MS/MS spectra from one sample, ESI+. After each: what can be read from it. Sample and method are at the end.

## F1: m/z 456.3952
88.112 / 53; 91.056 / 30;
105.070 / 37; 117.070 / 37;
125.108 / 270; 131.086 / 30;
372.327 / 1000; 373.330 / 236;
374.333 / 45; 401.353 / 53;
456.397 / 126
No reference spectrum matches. Formula candidates: C29H50N3O+, score 0.36. Low-mass fragments fit 125.108 C7H13N2+, 88.112 C5H14N+. Observed at 9.0 min.

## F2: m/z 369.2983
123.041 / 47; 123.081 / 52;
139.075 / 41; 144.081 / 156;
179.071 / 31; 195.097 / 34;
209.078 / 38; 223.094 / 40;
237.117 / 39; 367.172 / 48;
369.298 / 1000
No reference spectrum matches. Formula: undetermined. Low-mass fragments fit 144.081 C10H10N+, 123.081 C8H11O+. Observed at 8.6 min.

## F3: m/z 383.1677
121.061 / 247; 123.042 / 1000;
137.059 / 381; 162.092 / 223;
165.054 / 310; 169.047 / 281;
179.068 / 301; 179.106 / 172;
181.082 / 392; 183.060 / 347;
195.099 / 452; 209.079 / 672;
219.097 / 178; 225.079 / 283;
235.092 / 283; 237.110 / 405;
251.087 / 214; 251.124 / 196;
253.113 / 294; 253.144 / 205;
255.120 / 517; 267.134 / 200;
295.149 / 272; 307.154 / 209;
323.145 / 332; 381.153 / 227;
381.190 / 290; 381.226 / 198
C17H28NaO8+; most likely C17H28O8 as [M+Na]+. No structure assigned. Observed at 10.9 min.

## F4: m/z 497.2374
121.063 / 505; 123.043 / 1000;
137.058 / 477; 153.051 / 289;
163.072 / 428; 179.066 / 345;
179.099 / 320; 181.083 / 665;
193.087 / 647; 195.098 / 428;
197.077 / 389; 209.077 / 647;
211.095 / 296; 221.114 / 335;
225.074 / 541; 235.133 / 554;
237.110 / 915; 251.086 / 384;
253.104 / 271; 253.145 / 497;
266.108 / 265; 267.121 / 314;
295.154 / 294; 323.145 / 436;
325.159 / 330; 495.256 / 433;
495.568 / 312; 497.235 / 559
Tentative composition C23H38NaO10+. Estimated probability 0.67. Observed at 10.1 min.
Assigned peaks: 121.063 C6H10NaO+; 123.043 C5H8NaO2+; 137.058 C6H10NaO2+; 181.083 C8H14NaO3+; 193.087 C11H13O3+; 211.095 C9H16NaO4+; 225.074 C9H14NaO5+; 235.133 C14H19O3+; 237.110 C11H18NaO4+; 251.086 C20H11+; 253.145 C14H21O4+; 267.121 C12H20NaO5+; 295.154 C16H23O5+; 497.235 C23H38NaO10+ (precursor)

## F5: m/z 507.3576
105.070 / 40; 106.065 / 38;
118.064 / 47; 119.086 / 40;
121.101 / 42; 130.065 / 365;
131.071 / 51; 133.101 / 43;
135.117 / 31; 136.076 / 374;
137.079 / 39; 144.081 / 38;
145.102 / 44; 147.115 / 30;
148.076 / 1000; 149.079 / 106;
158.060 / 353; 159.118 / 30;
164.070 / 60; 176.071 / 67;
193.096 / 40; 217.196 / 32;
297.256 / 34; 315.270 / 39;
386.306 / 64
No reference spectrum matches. Formula: undetermined. Low-mass fragments fit 136.076 C8H10NO+, 130.065 C9H8N+. Observed at 8.9 min.

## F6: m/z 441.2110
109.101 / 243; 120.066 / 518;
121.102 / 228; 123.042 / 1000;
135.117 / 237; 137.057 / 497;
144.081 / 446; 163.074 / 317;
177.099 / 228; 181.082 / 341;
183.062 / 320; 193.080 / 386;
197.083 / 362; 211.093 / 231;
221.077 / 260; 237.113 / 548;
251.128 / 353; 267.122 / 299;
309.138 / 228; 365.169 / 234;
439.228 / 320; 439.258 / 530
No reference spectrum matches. Formula: undetermined. Low-mass fragments fit 144.081 C10H10N+, 135.117 C10H15+, 121.102 C9H13+, 120.066 C4H10NO3+, 109.101 C8H13+. Observed at 9.2 min.

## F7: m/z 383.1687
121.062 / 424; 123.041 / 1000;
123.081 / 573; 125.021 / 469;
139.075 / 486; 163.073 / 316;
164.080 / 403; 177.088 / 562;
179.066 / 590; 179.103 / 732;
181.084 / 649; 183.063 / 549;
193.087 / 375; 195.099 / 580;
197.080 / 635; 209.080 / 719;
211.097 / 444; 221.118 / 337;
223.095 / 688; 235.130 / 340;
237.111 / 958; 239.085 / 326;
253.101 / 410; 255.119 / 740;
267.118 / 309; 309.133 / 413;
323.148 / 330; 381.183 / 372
Tentative composition C17H28NaO8+. Estimated probability 0.69. Observed at 10.3 min.
Assigned peaks: 121.062 C6H10NaO+; 123.041 C5H8NaO2+; 123.081 C8H11O+; 125.021 C4H6NaO3+; 139.075 C8H11O2+; 163.073 C8H12NaO2+; 181.084 C8H14NaO3+; 183.063 C7H12NaO4+; 193.087 C11H13O3+ loss of C6H15NaO5; 195.099 C9H16NaO3+ loss of C8H12O5; 209.080 C9H14NaO4+ loss of C8H14O4; 211.097 C11H15O4+ loss of C6H13NaO4; 221.118 C13H17O3+ loss of C4H11NaO5; 223.095 C10H16NaO4+ loss of C7H12O4; 237.111 C11H18NaO4+ loss of C6H10O4; 323.148 C15H24NaO6+ loss of C2H4O2

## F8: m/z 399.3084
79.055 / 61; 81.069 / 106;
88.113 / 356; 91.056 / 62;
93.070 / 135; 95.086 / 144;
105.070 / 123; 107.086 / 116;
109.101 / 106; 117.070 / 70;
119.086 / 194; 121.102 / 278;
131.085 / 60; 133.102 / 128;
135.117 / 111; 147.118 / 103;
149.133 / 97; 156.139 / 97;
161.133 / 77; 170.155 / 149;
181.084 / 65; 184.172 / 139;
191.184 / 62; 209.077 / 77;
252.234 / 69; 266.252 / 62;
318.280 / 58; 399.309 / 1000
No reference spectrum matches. Formula: undetermined. Low-mass fragments fit 170.155 C10H20NO+, 161.133 C12H17+, 156.139 C9H18NO+, 149.133 C11H17+, 147.118 C11H15+, 135.117 C10H15+, 133.102 C10H13+, 121.102 C9H13+, 119.086 C9H11+, 117.070 C9H9+, 109.101 C8H13+, 107.086 C8H11+, 105.070 C8H9+, 95.086 C7H11+, 93.070 C7H9+, 88.113 C5H14N+, 79.055 C6H7+. Observed at 9.7 min.

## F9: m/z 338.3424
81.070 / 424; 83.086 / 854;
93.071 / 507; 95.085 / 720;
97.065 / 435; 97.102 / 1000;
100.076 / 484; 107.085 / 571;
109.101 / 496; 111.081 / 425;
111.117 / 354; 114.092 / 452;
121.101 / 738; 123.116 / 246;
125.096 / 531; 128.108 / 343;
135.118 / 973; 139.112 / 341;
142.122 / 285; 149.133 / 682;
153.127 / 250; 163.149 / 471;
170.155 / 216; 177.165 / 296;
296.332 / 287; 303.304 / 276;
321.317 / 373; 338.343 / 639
C22H44NO+; most likely C22H43NO as [M+H]+. No structure assigned. Estimated probability 0.97. Observed at 9.9 min.
Assigned peaks: 81.070 C6H9+; 83.086 C6H11+; 93.071 C7H9+; 95.085 C7H11+; 97.065 C6H9O+; 97.102 C7H13+; 100.076 C5H10NO+; 107.085 C8H11+; 109.101 C8H13+; 111.081 C7H11O+; 111.117 C8H15+; 114.092 C6H12NO+; 121.101 C9H13+; 123.116 C9H15+; 125.096 C8H13O+; 135.118 C10H15+; 139.112 C9H15O+ loss of C13H29N; 142.122 C8H16NO+ loss of C14H28; 149.133 C11H17+ loss of C11H27NO; 153.127 C10H17O+ loss of C12H27N; 163.149 C12H19+ loss of C10H25NO; 170.155 C10H20NO+ loss of C12H24; 177.165 C13H21+ loss of C9H23NO; 296.332 C20H42N+ loss of C2H2O; 303.304 C22H39+ loss of H2O + NH3; 321.317 C22H41O+ loss of NH3; 338.343 C22H44NO+ (precursor)

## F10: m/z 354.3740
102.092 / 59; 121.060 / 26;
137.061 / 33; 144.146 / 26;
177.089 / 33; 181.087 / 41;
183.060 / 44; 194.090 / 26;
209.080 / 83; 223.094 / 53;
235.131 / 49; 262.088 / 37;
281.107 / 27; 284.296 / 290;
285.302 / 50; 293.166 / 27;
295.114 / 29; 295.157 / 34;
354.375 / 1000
Likely amylamine-C18:0, CCCCCCCCCCCCCCCCCC(=O)NCCCCC or a close isomer (C23H47NO, [M+H]+). Observed at 10.1 min.

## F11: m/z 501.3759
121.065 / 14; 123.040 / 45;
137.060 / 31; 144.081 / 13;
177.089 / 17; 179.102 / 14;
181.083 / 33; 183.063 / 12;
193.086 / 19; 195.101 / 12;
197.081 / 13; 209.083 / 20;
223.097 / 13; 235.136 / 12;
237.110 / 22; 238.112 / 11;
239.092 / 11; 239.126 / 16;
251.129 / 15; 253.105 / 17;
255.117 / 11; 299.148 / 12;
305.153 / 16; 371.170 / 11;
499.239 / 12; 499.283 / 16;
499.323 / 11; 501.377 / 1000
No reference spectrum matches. Formula: undetermined. Low-mass fragments fit 144.081 C10H10N+, 121.065 C8H9O+. Observed at 11.0 min.

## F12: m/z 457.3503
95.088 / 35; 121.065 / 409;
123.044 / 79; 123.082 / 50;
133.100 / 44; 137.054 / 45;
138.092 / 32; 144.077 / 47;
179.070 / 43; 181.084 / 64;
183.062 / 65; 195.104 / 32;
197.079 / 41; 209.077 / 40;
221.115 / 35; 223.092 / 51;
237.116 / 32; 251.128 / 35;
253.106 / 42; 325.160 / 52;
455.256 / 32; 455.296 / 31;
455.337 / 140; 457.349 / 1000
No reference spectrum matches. Formula: undetermined. Low-mass fragments fit 144.077 C5H10N3O2+, 138.092 C8H12NO+. Observed at 9.4 min.

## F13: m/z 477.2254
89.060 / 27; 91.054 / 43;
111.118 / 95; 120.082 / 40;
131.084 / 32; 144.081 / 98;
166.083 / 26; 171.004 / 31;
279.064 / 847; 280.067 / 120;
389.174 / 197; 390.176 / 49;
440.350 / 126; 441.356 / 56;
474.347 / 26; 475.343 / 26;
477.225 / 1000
[M+Na]+ of C27H34O6; a weak lead is CC(C)C(=O)OCC(C)(C)C(OC(=O)c1ccccc1C(=O)OCc1ccccc1)C(C)C or something close to it. Estimated probability 0.52. Observed at 8.5 min.
Assigned peaks: 91.054 C7H7+; 111.118 C8H15+; 279.064 C15H12NaO4+ loss of C12H22O2; 477.225 C27H34NaO6+ (precursor)
Structure candidates for C27H34O6 [M+Na]+, most likely first: CC(C)C(=O)OCC(C)(C)C(OC(=O)c1ccccc1C(=O)OCc1ccccc1)C(C)C, p=52%; CCCC(=O)OCC(C)(C)C(OC(=O)c1ccccc1C(=O)OCc1ccccc1)C(C)C, p=8%; CC(C)C(=O)OC(C(C)C)C(C)(C)COC(=O)c1ccccc1C(=O)OCc1ccccc1 (in silico), p=3%; none of these, p=37%

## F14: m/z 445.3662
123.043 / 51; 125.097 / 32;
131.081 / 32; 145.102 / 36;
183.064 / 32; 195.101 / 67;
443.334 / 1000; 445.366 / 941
Tentative composition C27H50NaO3+. Another ion of the same compound would help confirm this. Observed at 9.3 min.

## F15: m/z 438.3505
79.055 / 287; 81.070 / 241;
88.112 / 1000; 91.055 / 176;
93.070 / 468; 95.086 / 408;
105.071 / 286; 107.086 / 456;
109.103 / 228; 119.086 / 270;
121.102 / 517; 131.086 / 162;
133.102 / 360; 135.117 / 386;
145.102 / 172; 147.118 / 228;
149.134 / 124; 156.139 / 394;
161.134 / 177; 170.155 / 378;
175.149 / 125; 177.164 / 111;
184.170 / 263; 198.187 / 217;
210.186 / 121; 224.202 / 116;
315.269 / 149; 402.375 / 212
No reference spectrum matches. Formula candidates: C26H49NO2P+, score 0.08. Losses from the precursor: HCl to 402.375. Low-mass fragments fit 170.155 C10H20NO+, 156.139 C9H18NO+, 147.118 C11H15+, 145.102 C11H13+, 135.117 C10H15+, 133.102 C10H13+, 131.086 C10H11+, 121.102 C9H13+, 119.086 C9H11+, 107.086 C8H11+, 95.086 C7H11+, 93.070 C7H9+, 91.055 C7H7+, 88.112 C5H14N+, 81.070 C6H9+, 79.055 C6H7+. Observed at 9.6 min.

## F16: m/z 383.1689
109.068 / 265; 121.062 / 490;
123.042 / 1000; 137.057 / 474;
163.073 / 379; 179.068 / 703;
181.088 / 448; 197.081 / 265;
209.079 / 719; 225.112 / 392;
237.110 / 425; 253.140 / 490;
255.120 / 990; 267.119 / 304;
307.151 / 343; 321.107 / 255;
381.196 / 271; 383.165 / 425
C17H28NaO8+; most likely C17H28O8 as [M+Na]+. No structure assigned. This scan alone may not settle the call. Estimated probability 0.78. Observed at 9.8 min.
Assigned peaks: 121.062 C6H10NaO+; 123.042 C5H8NaO2+; 137.057 C6H10NaO2+; 163.073 C8H12NaO2+; 179.068 C8H12NaO3+; 197.081 C10H13O4+ loss of C7H15NaO4; 209.079 C9H14NaO4+ loss of C8H14O4; 225.112 C12H17O4+ loss of C5H11NaO4; 237.110 C11H18NaO4+ loss of C6H10O4; 255.120 C11H20NaO5+ loss of C6H8O3; 307.151 C15H24NaO5+ loss of C2H4O3; 383.165 C17H28NaO8+ (precursor)

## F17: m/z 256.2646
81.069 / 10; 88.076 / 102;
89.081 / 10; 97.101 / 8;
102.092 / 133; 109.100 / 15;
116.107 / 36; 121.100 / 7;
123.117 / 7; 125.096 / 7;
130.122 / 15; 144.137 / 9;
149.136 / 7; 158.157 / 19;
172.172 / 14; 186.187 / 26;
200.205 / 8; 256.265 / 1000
Likely amylamine-C11:0, CCCCCCCCCCC(=O)NCCCCC or a close isomer (C16H33NO, [M+H]+). Estimated probability 0.73. Observed at 8.4 min.
Assigned peaks: 88.076 C4H10NO+ loss of C12H24; 97.101 C7H13+ loss of C9H21NO; 102.092 C5H12NO+ loss of C11H22; 116.107 C6H14NO+ loss of C10H20; 123.117 C9H15+ loss of C7H19NO; 125.096 C8H13O+ loss of C8H21N; 130.122 C7H16NO+ loss of C9H18; 256.265 C16H34NO+ (precursor)

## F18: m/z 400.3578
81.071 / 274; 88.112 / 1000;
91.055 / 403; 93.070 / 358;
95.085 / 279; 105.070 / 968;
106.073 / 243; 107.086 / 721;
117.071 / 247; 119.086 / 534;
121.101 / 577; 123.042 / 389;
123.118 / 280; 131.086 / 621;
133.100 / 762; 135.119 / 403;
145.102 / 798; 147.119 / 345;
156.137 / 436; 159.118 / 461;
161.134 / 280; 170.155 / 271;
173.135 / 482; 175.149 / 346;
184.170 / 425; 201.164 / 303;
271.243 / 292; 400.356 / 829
Likely amylamine-C22:5, CCC=CCC=CCC=CCC=CCC=CCCCCCC(=O)NCCCCC or a close isomer (C27H45NO, [M+H]+). Estimated probability 0.86. Observed at 9.5 min.
Assigned peaks: 81.071 C6H9+; 88.112 C5H14N+; 91.055 C7H7+; 93.070 C7H9+; 95.085 C7H11+; 105.070 C8H9+; 107.086 C8H11+; 119.086 C9H11+; 121.101 C9H13+; 123.118 C9H15+; 131.086 C10H11+; 145.102 C11H13+; 159.118 C12H15+; 161.134 C12H17+; 170.155 C10H20NO+; 175.149 C13H19+; 184.170 C11H22NO+; 201.164 C15H21+ loss of C12H25NO; 271.243 C20H31+ loss of C7H15NO; 400.356 C27H46NO+ (precursor)
Structure candidates for C27H45NO [M+H]+, most likely first: amylamine-C22:5, CCC=CCC=CCC=CCC=CCC=CCCCCCC(=O)NCCCCC, p=25%; none of these, p=75%

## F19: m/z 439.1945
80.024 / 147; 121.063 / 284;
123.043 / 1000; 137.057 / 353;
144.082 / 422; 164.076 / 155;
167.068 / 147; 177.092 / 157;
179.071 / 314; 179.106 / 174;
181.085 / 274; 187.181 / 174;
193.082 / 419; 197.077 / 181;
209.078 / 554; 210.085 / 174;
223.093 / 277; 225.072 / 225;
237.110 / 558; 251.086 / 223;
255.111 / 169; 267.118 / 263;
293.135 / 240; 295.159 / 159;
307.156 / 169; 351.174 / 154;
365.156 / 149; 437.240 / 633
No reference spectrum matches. Formula: undetermined. Low-mass fragments fit 80.024 C3H2N3+. Observed at 10.1 min.

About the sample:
MS platform: maXis
Study design: Crude synthetic mixtures of N-acyl amides, made with fatty acids of different chain lengths and unsaturation, were analysed by LC-MS/MS. The spectra serve as reference standards for reverse metabolomics searches of public datasets. There is no biological comparison.
Run details: run type: standard; method: LC-MS/MS positive mode, maXis Q-ToF; material: synthetic N-acyl amide mixture from C22:4 fatty acid
Study: Synthetic mixtures of acyl amides
Keywords: acyl amides, lipid
